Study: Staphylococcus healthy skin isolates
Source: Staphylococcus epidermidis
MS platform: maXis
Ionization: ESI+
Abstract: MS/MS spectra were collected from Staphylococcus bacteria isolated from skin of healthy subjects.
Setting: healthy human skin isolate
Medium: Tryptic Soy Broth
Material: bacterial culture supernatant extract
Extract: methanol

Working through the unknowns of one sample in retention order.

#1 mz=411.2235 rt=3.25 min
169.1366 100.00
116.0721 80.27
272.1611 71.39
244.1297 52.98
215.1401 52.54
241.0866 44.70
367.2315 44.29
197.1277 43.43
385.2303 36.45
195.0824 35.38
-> Neutral losses: CO2 to 367.2315. By mass alone: 116.0721 C5H10NO2+.

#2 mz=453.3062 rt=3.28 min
215.1396 100.00 <C10H19N2O3+>
229.1581 72.41 <C16H21O+>
453.3049 66.94 <precursor>
116.0727 26.27
239.1720 22.71 <C8H23N4O4+>
211.1793 20.92 <C12H23N2O+>
195.1508 20.81 <C11H19N2O+>
340.2199 14.75 <C17H30N3O4+ (loss of C6H11NO)>
223.1600 13.55
240.1816 13.07
-> Ion formula probably C23H41N4O5+. This scan alone may not settle the call. Confidence 0.76.

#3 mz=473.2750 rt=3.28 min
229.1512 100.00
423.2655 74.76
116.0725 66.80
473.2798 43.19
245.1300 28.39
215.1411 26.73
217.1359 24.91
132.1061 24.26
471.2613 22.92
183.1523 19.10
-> Ion formula C25H37N4O5+; adduct and structure open. This scan alone may not settle the call.

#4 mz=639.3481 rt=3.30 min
639.3477 100.00 <precursor>
257.1282 54.05 <C15H17N2O2+>
201.1392 40.36 <C13H17N2+>
229.1343 31.13 <C14H17N2O+>
395.2318 18.21
411.2001 11.53
376.1917 6.87 <C24H26NO3+>
202.1435 6.59
211.1424 5.88
258.1305 5.87
-> C33H47N6O7+; most likely C33H46N6O7 as [M+H]+. No structure assigned. Confidence 0.76.

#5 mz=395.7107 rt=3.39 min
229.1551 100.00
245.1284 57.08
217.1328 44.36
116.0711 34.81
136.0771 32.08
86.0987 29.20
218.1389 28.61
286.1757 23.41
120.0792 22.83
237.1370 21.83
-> By mass alone: 116.0711 C5H10NO2+.

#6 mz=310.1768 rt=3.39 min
310.1745 100.00 <precursor>
165.1028 21.36 <C9H13N2O+ (loss of C6H11NO3)>
193.0971 17.80 <C10H13N2O2+ (loss of C5H11NO2)>
264.1749 6.64
166.0920 6.30
120.0882 5.39
137.1033 4.04
211.0989 3.81
201.1191 3.54
156.1042 2.43
-> C15H24N3O4+; most likely C15H23N3O4 as [M+H]+. No structure assigned. Class: Carboxylic acids and derivatives. This scan alone may not settle the call. Confidence 0.80.

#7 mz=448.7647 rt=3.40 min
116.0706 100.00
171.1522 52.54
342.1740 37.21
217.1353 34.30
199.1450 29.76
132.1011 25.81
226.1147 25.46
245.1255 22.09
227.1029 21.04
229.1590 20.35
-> By mass alone: 116.0706 C5H10NO2+.

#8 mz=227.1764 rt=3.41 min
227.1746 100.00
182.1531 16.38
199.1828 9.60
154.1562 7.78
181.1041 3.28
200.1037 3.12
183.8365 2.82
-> Ion formula C12H23N2O2+; adduct and structure open. This scan alone may not settle the call.

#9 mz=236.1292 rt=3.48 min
166.0873 100.00 <C9H12NO2+ (loss of C4H6O)>
236.1311 34.13
167.0915 29.49
120.0812 25.61 <C8H10N+ (loss of C5H8O3)>
190.1223 23.50 <C12H16NO+ (loss of CH2O2)>
218.1180 13.77 <C13H16NO2+ (loss of H2O)>
191.1175 10.93
217.0409 5.39
-> Ion formula probably C13H18NO3+. Class: Carboxylic acids and derivatives. Confidence 0.81.
Structure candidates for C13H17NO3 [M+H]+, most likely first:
- 2-(2-methylpropanoylamino)-3-phenylpropanoic acid, CC(C)C(=O)NC(Cc1ccccc1)C(=O)O 0.29
- Phe-C4:0, CCCC(=O)NC(Cc1ccccc1)C(=O)O 0.16
- something else 0.55

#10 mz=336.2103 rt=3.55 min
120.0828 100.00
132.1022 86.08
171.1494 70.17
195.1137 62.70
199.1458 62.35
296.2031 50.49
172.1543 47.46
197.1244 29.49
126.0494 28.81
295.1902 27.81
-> No annotation.

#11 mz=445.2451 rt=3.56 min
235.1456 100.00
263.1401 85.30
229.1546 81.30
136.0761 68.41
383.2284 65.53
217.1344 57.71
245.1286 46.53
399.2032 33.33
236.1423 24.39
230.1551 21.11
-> Neutral losses: C2H6O to 399.2032. Ranked ion formulas (unconfirmed): C28H33N2O3+ (score 0.09, explains 93%).

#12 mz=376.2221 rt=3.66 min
376.2246 100.00 <precursor>
174.1293 75.59 <C12H16N+>
263.1381 47.92 <C14H19N2O3+ (loss of C6H11NO)>
259.1448 39.67 <C15H19N2O2+ (loss of C5H11NO2)>
231.1497 30.76 <C14H19N2O+ (loss of C6H11NO3)>
229.1588 21.52 <C16H21O+ (loss of C4H9N3O3)>
132.1015 16.54 <C6H14NO2+>
175.1348 14.95
167.0882 12.51
217.1279 11.88
-> Ion formula probably C20H30N3O4+. Class: Carboxylic acids and derivatives. This scan alone may not settle the call. Confidence 0.86.

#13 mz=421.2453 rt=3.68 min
207.1138 100.00 <C11H15N2O2+>
215.1418 85.25 <C15H19O+>
216.1389 23.57 <C14H18NO+>
116.0743 20.91
208.1115 15.67 <C15H14N+>
244.1322 14.98 <C15H18NO2+ (loss of C6H15N3O3)>
229.1549 14.87 <C11H21N2O3+ (loss of C10H12N2O2)>
263.1098 14.75
211.1392 12.19 <C6H19N4O4+>
236.1084 12.19
-> C21H33N4O5+; most likely C21H32N4O5 as [M+H]+. No structure assigned. Class: Carboxylic acids and derivatives. This scan alone may not settle the call. Confidence 0.74.

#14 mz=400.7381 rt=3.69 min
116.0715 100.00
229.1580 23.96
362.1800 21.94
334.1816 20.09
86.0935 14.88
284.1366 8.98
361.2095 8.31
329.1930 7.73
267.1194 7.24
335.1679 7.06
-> By mass alone: 116.0715 C5H10NO2+.

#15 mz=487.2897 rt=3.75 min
487.2909 100.00 <precursor>
215.1393 59.72 <C10H19N2O3+>
245.1653 29.47 <C15H21N2O+>
188.1445 29.30 <C13H18N+>
273.1579 26.64
374.2057 25.98 <C20H28N3O4+ (loss of C6H11NO)>
229.1351 13.53 <C14H17N2O+>
257.1317 6.30 <C20H17+>
216.1445 6.04
375.2110 5.30
-> C26H39N4O5+; most likely C26H38N4O5 as [M+H]+. No structure assigned. Confidence 0.76.

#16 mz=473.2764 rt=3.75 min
473.2745 100.00 <precursor>
215.1396 44.41 <C10H19N2O3+>
259.1441 37.94 <C15H19N2O2+>
174.1258 32.35 <C12H16N+>
229.1555 28.17 <C11H21N2O3+>
360.1952 25.24
215.1181 20.56 <C13H15N2O+>
231.1529 20.43
268.0503 19.17
296.1083 16.75
-> Ion formula probably C25H37N4O5+. This scan alone may not settle the call. Confidence 0.75.

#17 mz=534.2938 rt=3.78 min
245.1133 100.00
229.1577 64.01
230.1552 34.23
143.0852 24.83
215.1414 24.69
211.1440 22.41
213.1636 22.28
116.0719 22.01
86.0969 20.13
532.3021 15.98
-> By mass alone: 116.0719 C5H10NO2+, 86.0969 C5H12N+.

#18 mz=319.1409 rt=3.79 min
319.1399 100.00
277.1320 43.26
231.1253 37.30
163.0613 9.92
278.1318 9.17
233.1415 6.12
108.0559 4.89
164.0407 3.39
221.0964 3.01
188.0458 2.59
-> Neutral losses: C2H2O to 277.1320, C3H2O3 to 233.1415.

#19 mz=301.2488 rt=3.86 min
301.2482 100.00 <precursor>
129.1033 10.50 <C6H13N2O+ (loss of C10H20O2)>
147.1151 6.52 <C11H15+ (loss of C5H18N2O3)>
116.0701 5.53 <C5H10NO2+ (loss of C11H23NO)>
130.0855 4.94 <C6H12NO2+ (loss of C10H21NO)>
238.2181 2.81 <C15H28NO+ (loss of CH5NO2)>
283.2363 2.58 <C16H31N2O2+ (loss of H2O)>
265.2292 2.44 <C16H29N2O+ (loss of 2 H2O)>
247.1166 2.30
284.2339 1.85
-> C16H33N2O3+; most likely C16H32N2O3 as [M+H]+. No structure assigned. Class: Carboxylic acids and derivatives. Confidence 0.83.

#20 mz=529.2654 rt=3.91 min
255.1125 100.00 <C15H15N2O2+>
283.1113 95.41 <C21H15O+>
380.1584 49.51 <C21H22N3O4+ (loss of C6H15NO3)>
229.1545 44.12 <C11H21N2O3+>
227.1182 37.94 <C14H15N2O+>
245.1155 24.37
511.2500 17.58 <C27H35N4O6+ (loss of H2O)>
228.1227 15.05
255.0798 14.62 <C19H11O+>
512.2574 12.62
-> Ion formula probably C27H37N4O7+. This ion alone may not settle the call. Confidence 0.85.

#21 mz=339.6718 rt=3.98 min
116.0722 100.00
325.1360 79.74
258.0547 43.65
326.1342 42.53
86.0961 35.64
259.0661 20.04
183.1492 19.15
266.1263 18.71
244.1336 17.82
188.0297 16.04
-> By mass alone: 116.0722 C5H10NO2+, 86.0961 C5H12N+.

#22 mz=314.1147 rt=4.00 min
314.1154 100.00 <precursor>
167.0613 82.37 <C11H7N2+ (loss of C5H9NO4)>
213.0634 72.22 <C12H9N2O2+ (loss of C4H7NO2)>
268.1102 67.48 <C15H14N3O2+ (loss of CH2O2)>
185.0688 42.04 <C11H9N2O+ (loss of C5H7NO3)>
175.1026 36.11
296.1087 33.57
112.0766 27.64 <C6H10NO+>
274.1260 23.90
297.2208 20.34
-> C16H16N3O4+; most likely C16H15N3O4 as [M+H]+. No structure assigned. This scan alone may not settle the call. Confidence 0.73.

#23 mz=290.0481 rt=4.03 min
244.0430 100.00 <C13H10NO2S+ (loss of CH2O2)>
290.0501 100.00 <precursor>
245.0527 16.47
272.1213 10.93
132.9972 8.77
229.0202 8.37
177.0116 7.29
175.1068 7.02
260.1523 6.61
161.0429 6.48 <C10H9S+ (loss of C4H3NO4)>
-> C14H12NO4S+; most likely C14H11NO4S as [M+H]+. No structure assigned. This scan alone may not settle the call. Confidence 0.81.

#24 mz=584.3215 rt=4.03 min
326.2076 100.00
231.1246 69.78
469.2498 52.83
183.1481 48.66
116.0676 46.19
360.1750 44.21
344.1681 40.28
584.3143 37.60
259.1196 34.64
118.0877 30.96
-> By mass alone: 118.0877 C5H12NO2+.

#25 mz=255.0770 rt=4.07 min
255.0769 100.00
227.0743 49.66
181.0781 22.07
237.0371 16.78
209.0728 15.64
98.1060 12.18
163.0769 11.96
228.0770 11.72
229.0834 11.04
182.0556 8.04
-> Ion formula C14H11N2O3+; adduct and structure open. This scan alone may not settle the call.

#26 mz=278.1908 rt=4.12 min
278.1899 100.00 <precursor>
233.1333 18.42 <C18H17+ (loss of C2H7N)>
191.0852 7.89 <C15H11+ (loss of C5H13N)>
234.1415 4.91
205.0976 4.00
218.1108 3.62
117.0713 3.36 <C9H9+ (loss of C11H15N)>
91.0548 3.27 <C7H7+ (loss of C13H17N)>
203.0859 3.27
155.0861 2.41 <C12H11+ (loss of C8H13N)>
-> Ion formula C20H24N+; adduct and structure open. This scan alone may not settle the call. Confidence 0.95.

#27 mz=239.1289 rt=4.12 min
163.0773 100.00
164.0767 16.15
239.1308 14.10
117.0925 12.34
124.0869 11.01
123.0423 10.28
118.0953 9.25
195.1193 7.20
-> Ion formula C13H19O4+; adduct and structure open. This scan alone may not settle the call. Some main peaks are unassigned, so the spectrum may be mixed.

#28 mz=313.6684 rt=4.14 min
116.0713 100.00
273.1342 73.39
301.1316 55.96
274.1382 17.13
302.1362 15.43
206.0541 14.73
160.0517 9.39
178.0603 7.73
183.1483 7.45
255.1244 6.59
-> Unknown.

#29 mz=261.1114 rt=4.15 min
261.1098 100.00 <precursor>
245.0810 6.02 <C14H13O4+ (loss of CH4)>
186.9835 5.70
-> Ion formula probably C15H17O4+. This scan alone may not settle the call. Confidence 0.70.
Structure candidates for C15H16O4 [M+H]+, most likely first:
- CC1(C)CC(=O)C(C(=O)C=Cc2ccco2)=C(O)C1 0.15
- 4-[(3,5-dimethoxyphenyl)-hydroxymethyl]phenol, COc1cc(OC)cc(C(O)c2ccc(O)cc2)c1 0.03
- something else 0.82

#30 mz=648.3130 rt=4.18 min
360.1915 100.00
263.1389 64.60
646.3536 45.00
244.1325 26.88
259.1787 26.46
116.0706 25.10 <C5H10NO2+>
409.2484 21.95
229.1543 19.75
648.3164 17.15 <precursor>
287.1782 16.60
-> Ion formula probably C31H43N7NaO7+. This ion alone may not settle the call. Confidence 0.73.
